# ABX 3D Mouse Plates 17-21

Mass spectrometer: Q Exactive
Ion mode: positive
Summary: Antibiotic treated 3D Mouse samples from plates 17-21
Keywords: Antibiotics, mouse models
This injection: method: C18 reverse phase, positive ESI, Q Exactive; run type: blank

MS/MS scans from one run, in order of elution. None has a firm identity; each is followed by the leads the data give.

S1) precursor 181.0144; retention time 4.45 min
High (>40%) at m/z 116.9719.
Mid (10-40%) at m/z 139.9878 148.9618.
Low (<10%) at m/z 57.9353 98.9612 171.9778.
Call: Reads as inorganic or metal-containing ion. Confidence 0.80.

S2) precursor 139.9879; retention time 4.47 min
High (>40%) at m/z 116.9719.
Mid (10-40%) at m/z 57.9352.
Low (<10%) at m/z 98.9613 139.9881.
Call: Reads as inorganic or metal-containing ion. Confidence 0.80.

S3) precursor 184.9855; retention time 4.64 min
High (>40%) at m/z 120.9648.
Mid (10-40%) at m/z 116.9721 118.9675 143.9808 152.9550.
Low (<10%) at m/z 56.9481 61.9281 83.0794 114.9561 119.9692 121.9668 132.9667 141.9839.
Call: Reads as inorganic or metal-containing ion. Confidence 0.80.

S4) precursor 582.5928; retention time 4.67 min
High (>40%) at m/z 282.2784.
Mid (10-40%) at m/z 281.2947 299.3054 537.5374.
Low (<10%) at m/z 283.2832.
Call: [M+NH4]+ of C36H72N2O2; a weak lead is N-[2-(hexadecanoylamino)ethyl]octadecanamide, CCCCCCCCCCCCCCCCCC(=O)NCCNC(=O)CCCCCCCCCCCCCCC or something close to it. Confidence 0.50.
Peak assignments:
- 537.5374 = C34H69N2O2+ (C2H7N lost)
- 299.3054 = C18H39N2O+
- 282.2784 = C18H36NO+
- 281.2947 = C18H37N2+
Structure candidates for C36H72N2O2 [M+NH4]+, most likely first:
- N-[2-(hexadecanoylamino)ethyl]octadecanamide, CCCCCCCCCCCCCCCCCC(=O)NCCNC(=O)CCCCCCCCCCCCCCC (0.38)
- other (0.62)

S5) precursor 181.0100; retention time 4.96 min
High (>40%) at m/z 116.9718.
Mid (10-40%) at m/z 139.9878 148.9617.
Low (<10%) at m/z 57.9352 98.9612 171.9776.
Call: Reads as inorganic or metal-containing ion. Confidence 0.80.

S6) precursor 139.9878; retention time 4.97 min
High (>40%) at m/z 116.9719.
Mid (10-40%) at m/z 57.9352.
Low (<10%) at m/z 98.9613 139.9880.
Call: Reads as inorganic or metal-containing ion. This scan alone may not settle the call. Confidence 0.78.

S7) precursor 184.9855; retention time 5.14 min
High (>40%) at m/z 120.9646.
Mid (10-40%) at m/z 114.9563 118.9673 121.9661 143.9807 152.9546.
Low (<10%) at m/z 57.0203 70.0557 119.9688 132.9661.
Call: Reads as inorganic or metal-containing ion. Confidence 0.80.

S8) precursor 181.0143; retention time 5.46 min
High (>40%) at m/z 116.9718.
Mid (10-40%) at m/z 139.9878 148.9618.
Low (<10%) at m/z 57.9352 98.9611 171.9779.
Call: Reads as inorganic or metal-containing ion. Confidence 0.80.

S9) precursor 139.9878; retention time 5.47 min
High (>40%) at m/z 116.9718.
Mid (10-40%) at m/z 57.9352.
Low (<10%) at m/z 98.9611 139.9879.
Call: Reads as inorganic or metal-containing ion. This scan alone may not settle the call. Confidence 0.78.

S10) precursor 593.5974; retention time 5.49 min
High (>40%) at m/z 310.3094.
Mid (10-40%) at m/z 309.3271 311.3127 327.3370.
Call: [M+H]+ of C38H76N2O2; a weak lead is CCCCCCCCCCCCCCCCCC(=O)NCCNC(=O)CCCCCCCCCCCCCCCCC or something close to it. Likely class: Fatty Acyls. Confidence 0.52.
Peak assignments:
- 327.3370 = C20H43N2O+
- 310.3094 = C20H40NO+
- 309.3271 = C20H41N2+
Structure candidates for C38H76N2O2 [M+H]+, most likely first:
- CCCCCCCCCCCCCCCCCC(=O)NCCNC(=O)CCCCCCCCCCCCCCCCC (0.44)
- other (0.56)

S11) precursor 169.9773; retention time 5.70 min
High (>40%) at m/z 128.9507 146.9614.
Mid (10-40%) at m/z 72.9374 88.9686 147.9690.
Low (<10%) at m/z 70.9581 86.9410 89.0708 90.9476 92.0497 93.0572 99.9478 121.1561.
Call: Reads as inorganic or metal-containing ion. Confidence 0.80.

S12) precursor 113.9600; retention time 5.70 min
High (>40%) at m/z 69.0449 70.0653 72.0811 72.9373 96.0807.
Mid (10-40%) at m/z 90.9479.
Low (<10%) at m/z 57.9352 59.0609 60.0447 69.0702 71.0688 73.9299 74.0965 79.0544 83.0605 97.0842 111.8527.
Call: Reads as inorganic or metal-containing ion. This scan alone may not settle the call. Confidence 0.76.

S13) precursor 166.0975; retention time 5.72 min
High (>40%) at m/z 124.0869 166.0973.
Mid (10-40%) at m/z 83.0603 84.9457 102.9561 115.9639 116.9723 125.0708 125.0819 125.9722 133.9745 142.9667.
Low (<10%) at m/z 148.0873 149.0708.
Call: The ion is C8H12N3O+. This scan alone may not settle the call.

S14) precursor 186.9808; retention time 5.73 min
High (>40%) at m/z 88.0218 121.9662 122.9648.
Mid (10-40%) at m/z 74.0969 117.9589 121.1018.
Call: Reads as inorganic or metal-containing ion. This scan alone may not settle the call. Confidence 0.78.

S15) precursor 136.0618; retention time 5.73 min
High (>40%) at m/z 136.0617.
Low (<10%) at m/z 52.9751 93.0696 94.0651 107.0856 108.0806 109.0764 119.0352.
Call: The ion is C5H6N5+.

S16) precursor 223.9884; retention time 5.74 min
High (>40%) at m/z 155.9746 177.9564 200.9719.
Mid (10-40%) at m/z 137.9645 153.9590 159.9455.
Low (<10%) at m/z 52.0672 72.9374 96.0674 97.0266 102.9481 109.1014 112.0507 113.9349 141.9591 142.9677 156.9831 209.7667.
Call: Reads as inorganic or metal-containing ion. Confidence 0.80.

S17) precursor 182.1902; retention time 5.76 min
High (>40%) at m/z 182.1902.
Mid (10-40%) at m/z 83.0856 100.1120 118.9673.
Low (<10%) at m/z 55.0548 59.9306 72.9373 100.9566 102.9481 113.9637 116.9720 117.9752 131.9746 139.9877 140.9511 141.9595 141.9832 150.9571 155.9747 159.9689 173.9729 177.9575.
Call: The ion is C12H24N+.

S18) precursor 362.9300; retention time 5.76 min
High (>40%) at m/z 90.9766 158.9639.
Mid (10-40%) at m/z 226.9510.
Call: Reads as salt cluster ion (C2H9O10SNa6+). Confidence 0.97.

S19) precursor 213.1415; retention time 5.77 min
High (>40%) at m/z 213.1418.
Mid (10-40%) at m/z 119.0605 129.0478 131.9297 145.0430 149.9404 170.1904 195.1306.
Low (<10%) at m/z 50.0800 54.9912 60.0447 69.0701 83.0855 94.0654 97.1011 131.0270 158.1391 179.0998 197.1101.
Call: Neutral losses: H2O to 195.1306.

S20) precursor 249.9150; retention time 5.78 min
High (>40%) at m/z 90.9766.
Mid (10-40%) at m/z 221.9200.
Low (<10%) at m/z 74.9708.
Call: Reads as inorganic or metal-containing ion. Confidence 0.80.

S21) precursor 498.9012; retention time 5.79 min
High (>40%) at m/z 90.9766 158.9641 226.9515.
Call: Reads as salt cluster ion (C7H3O10F6Na6+). Confidence 0.96.

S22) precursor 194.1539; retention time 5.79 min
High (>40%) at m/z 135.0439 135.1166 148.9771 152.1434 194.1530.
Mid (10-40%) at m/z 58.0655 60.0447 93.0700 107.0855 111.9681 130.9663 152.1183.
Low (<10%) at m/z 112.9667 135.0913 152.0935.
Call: C12H20NO+; most likely C12H19NO as [M+H]+. No structure assigned. Confidence 0.74.
Peak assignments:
- 194.1530 = C12H20NO+ (precursor)
- 152.1434 = C10H18N+ (C2H2O lost)
- 135.1166 = C10H15+ (C2H5NO lost)
- 107.0855 = C8H11+ (C4H9NO lost)
- 93.0700 = C7H9+
- 60.0447 = C2H6NO+
- 58.0655 = C3H8N+
